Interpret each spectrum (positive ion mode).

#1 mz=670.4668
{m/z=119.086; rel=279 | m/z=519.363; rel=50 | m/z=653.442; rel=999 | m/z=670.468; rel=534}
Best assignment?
Likely formula C40H60O7 ([M+NH4]+, ion C40H64NO7+). Estimated probability 0.78. Elutes at 318 s.
Peak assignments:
  670.468 C40H64NO7+ (precursor)
  653.442 C40H61O7+ (NH3 lost)
  119.086 C9H11+
Structure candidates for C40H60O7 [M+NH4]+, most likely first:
  CCCCCCCCCCCCCCCCCC(=O)OCC(O)C1OC(c2ccc(C)cc2)OC2COC(c3ccc(C)cc3)OC21, p=0.30
  CCCCCCCCCCCCCCCCCC(=O)OCC(O)C1OC(c2ccc(C)c(C)c2)OC2COC(c3ccccc3)OC21 (in silico), p=0.03
  CCCCCCCCCCCCCCCC(=O)OCC(O)C1OC(c2ccc(CC)cc2)OC2COC(c3ccc(CC)cc3)OC21 (in silico), p=0.03
  something else, p=0.64

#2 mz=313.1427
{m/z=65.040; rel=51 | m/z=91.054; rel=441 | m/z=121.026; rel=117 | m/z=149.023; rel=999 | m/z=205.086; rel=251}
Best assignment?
[M+H]+ of C19H20O4; probably Benzyl butyl phthalate, CCCCOC(=O)c1ccccc1C(=O)OCc1ccccc1 or a near isomer. Class: Benzene and substituted derivatives. Estimated probability 0.81. Elutes at 291 s.
Peak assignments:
  205.086 C12H13O3+
  149.023 C8H5O3+
  91.054 C7H7+
Structure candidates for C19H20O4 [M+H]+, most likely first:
  Benzyl butyl phthalate, CCCCOC(=O)c1ccccc1C(=O)OCc1ccccc1, p=0.45
  something else, p=0.55

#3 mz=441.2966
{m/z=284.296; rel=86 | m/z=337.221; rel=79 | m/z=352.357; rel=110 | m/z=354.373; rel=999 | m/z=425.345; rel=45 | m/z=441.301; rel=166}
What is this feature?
Ion formula C26H42NaO4+; adduct and structure open. Another ion of the same compound would help confirm this. Much of the strong signal is not assigned to this ion. Elutes at 300 s.

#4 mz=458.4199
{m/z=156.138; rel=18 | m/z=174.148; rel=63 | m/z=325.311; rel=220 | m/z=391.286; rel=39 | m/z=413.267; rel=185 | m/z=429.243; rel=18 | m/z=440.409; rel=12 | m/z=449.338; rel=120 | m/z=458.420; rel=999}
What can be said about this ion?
Ion formula probably C27H56NO4+. Elutes at 292 s.

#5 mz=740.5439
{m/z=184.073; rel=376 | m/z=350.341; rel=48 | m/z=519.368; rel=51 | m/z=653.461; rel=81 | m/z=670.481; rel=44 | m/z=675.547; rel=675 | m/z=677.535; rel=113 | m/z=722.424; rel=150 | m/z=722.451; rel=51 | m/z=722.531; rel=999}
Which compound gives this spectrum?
Losses from the precursor: H2O to 722.531. Formula candidates: C38H79NO10P+ 0.81. Top candidate: [M+H]+ of C38H78NO10P. Under C38H79NO10P+: fragments: 722.531 C38H77NO9P+, 670.481 C37H69NO7P+, 350.341 C23H44NO+, 184.073 C5H15NO4P+. Elutes at 306 s.

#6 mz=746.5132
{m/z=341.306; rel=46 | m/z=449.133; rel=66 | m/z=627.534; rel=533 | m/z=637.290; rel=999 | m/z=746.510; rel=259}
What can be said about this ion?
Ion formula probably C43H73NO7P+. Much of the strong signal is not assigned to this ion. Elutes at 355 s.

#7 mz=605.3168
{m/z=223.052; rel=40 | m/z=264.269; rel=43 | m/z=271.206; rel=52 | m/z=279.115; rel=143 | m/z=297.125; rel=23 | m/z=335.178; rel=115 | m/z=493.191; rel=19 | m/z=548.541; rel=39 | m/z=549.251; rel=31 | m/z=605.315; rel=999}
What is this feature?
Ion formula C33H51O6P2+; adduct and structure open. Class: Benzene and substituted derivatives. A better scan would help confirm this. Estimated probability 0.96. Elutes at 442 s.
Peak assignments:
  605.315 C33H51O6P2+ (precursor)
  549.251 C29H43O6P2+ (C4H8 lost)
  493.191 C25H35O6P2+
  271.206 C19H27O+
  223.052 C11H12O3P+

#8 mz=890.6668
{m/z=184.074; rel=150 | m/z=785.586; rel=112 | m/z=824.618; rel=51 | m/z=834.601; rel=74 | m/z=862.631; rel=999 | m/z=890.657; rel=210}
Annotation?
Ion formula probably C52H93NO8P+. A better scan would help confirm this. Estimated probability 0.68. Elutes at 426 s.
Peak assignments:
  890.657 C52H93NO8P+ (precursor)
  862.631 C50H89NO8P+ (C2H4 lost)
  834.601 C48H85NO8P+ (C4H8 lost)
  824.618 C47H87NO8P+ (C5H6 lost)
  785.586 C48H82O6P+
  184.074 C5H15NO4P+

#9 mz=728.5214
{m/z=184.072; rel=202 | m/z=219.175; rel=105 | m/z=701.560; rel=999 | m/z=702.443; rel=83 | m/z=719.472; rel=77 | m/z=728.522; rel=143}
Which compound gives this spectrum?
Ion formula probably C40H75NO8P+. Much of the strong signal is not assigned to this ion. Elutes at 310 s.

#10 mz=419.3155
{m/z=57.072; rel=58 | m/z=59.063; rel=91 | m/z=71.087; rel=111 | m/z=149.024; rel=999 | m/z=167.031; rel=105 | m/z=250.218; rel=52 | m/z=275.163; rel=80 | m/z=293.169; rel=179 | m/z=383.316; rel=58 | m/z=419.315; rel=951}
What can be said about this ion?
Likely formula C26H42O4 ([M+H]+, ion C26H43O4+). Class: Benzene and substituted derivatives. Estimated probability 0.81. Elutes at 253 s.
Peak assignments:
  419.315 C26H43O4+ (precursor)
  275.163 C17H23O3+
  149.024 C8H5O3+
  71.087 C5H11+
Structure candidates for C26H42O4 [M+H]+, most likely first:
  bis(2,4-dimethylheptyl) benzene-1,2-dicarboxylate, CCCC(C)CC(C)COC(=O)c1ccccc1C(=O)OCC(C)CC(C)CCC, p=0.05
  CCCC(C)CC(C)COC(=O)c1ccccc1C(=O)OCCCC(C)CC(C)C, p=0.04
  bis(4,5-dimethylheptyl) benzene-1,2-dicarboxylate, CCC(C)C(C)CCCOC(=O)c1ccccc1C(=O)OCCCC(C)C(C)CC, p=0.03
  something else, p=0.88

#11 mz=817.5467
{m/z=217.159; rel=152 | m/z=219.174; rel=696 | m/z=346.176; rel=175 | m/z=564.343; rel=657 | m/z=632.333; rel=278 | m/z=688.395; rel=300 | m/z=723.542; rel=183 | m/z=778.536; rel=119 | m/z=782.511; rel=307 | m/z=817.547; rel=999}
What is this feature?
Likely formula C48H69N3O7 ([M+NH4]+, ion C48H73N4O7+). Class: Benzene and substituted derivatives. Estimated probability 0.74. Elutes at 313 s.
Peak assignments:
  817.547 C48H73N4O7+ (precursor)
  782.511 C48H68N3O6+ (H2O + NH3 lost)
  778.536 C46H72N3O7+ (C2HN lost)
  688.395 C40H54N3O7+
  632.333 C36H46N3O7+
  564.343 C33H46N3O5+
  346.176 C18H24N3O4+
  219.174 C15H23O+
  217.159 C15H21O+
Structure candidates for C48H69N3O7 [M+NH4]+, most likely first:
  CC(C)(C)c1cc(Cn2c(=O)n(Cc3cc(C(C)(C)C)c(O)c(C(C)(C)C)c3)c(=O)n(C(O)c3cc(C(C)(C)C)c(O)c(C(C)(C)C)c3)c2=O)cc(C(C)(C)C)c1O (in silico), p=0.12
  CC(C)(C)c1cc(Cn2c(=O)n(Cc3cc(C(C)(C)C)c(O)c(C(C)(C)C)c3)c(=O)n(Cc3cc(C(C)(C)C)c(O)c(C(C)(C)CO)c3)c2=O)cc(C(C)(C)C)c1O (in silico), p=0.04
  something else, p=0.84

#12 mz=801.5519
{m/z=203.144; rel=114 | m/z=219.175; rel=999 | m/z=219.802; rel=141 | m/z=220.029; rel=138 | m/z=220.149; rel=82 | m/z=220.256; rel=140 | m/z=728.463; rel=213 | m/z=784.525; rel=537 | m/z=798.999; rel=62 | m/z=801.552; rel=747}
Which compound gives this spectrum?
[M+NH4]+ of C48H69N3O6; best candidate, uncertain: Irganox 3114, CC(C)(C)c1cc(Cn2c(=O)n(Cc3cc(C(C)(C)C)c(O)c(C(C)(C)C)c3)c(=O)n(Cc3cc(C(C)(C)C)c(O)c(C(C)(C)C)c3)c2=O)cc(C(C)(C)C)c1O. Class: Benzene and substituted derivatives. Estimated probability 0.65. Elutes at 336 s.
Peak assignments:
  801.552 C48H73N4O6+ (precursor)
  784.525 C48H70N3O6+ (NH3 lost)
  728.463 C44H62N3O6+ (C4H11N lost)
  219.175 C15H23O+
  203.144 C14H19O+
Structure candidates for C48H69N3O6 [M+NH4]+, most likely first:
  Irganox 3114, CC(C)(C)c1cc(Cn2c(=O)n(Cc3cc(C(C)(C)C)c(O)c(C(C)(C)C)c3)c(=O)n(Cc3cc(C(C)(C)C)c(O)c(C(C)(C)C)c3)c2=O)cc(C(C)(C)C)c1O, p=0.65
  something else, p=0.35

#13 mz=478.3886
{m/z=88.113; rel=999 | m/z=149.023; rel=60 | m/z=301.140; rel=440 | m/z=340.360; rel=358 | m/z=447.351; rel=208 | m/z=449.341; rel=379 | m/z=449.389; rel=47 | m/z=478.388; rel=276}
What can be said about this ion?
Ion formula probably C29H52NO4+. A better scan would help confirm this. Estimated probability 0.74. Elutes at 320 s.
Peak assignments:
  478.388 C29H52NO4+ (precursor)
  447.351 C28H47O4+ (CH5N lost)
  340.360 C22H46NO+
  149.023 C8H5O3+

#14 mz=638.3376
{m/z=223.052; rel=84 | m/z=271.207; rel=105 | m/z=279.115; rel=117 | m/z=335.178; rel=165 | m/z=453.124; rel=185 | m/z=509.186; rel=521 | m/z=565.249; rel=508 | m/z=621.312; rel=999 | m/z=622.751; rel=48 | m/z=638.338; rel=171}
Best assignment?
Ion formula probably C33H54NO7P2+. Estimated probability 0.59. Elutes at 286 s.
Peak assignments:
  638.338 C33H54NO7P2+ (precursor)
  621.312 C33H51O7P2+ (NH3 lost)
  565.249 C29H43O7P2+ (C4H11N lost)
  509.186 C25H35O7P2+
  453.124 C21H27O7P2+
  271.207 C19H27O+
  223.052 C11H12O3P+
Structure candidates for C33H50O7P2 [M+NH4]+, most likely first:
  CC(C)(C)c1ccc(OP2OCC3(CO2)COP(=O)(Oc2ccc(C(C)(C)C)cc2C(C)(C)C)OC3)c(C(C)(C)C)c1, p=0.39
  something else, p=0.61

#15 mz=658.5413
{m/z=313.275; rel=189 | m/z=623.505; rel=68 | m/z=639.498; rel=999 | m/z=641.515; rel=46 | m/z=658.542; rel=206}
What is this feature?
Ion formula probably C41H72NO5+. Much of the strong signal is not assigned to this ion. Elutes at 448 s.

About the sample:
Sample origin: Mus musculus
Run details: time: 1 year old; genotype: wild type; material: retinal tissue
Title: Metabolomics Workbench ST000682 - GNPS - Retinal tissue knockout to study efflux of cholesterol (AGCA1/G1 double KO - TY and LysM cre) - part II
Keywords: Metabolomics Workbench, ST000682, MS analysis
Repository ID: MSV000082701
